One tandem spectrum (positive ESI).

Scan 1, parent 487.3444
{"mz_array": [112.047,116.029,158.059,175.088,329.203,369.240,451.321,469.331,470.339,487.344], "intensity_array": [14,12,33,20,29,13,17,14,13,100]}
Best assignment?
Best ion formula, uncertain: C30H47O5+. This spectrum alone may not be enough to confirm it. Retention 204 s.

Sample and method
Source: Photobacterium galatheae
Acquired on: impact HD
Setting: growth temperature 30 C
Medium: DSMZ medium 514
Strain: DSM 100496
Extract: methanol
Dataset: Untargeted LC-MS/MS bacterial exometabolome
